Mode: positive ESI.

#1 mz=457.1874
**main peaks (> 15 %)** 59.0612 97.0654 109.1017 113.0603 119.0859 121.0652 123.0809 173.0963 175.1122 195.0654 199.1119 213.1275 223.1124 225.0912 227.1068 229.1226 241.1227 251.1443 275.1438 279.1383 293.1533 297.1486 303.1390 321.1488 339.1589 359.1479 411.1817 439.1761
Low-mass fragments fit 123.0809 C8H11O+, 121.0652 C8H9O+, 119.0859 C9H11+, 113.0603 C6H9O2+, 109.1017 C8H13+, 97.0654 C6H9O+. tR 2751 s.

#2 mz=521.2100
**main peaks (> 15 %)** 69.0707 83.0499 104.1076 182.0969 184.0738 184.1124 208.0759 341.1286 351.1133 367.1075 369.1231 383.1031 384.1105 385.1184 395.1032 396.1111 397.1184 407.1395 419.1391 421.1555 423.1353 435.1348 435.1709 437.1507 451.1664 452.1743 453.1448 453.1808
Low-mass fragments fit 104.1076 C5H14NO+. Often a marker: 104.1076 (choline); isomers are possible. tR 2752 s.

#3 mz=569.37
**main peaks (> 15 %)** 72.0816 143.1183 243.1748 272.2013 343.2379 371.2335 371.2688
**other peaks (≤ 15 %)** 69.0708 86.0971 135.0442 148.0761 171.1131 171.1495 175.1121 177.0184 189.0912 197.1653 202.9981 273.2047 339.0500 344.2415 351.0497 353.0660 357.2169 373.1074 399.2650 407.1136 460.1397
Low-mass fragments fit 171.1495 C9H19N2O+, 171.1131 C8H15N2O2+, 143.1183 C7H15N2O+. tR 2752 s.

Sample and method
Sample origin: Aspergillus terreus
Acquired on: Q Exactive
Data set: FAC-MS A terreus
Keywords: FAC-MS
MassIVE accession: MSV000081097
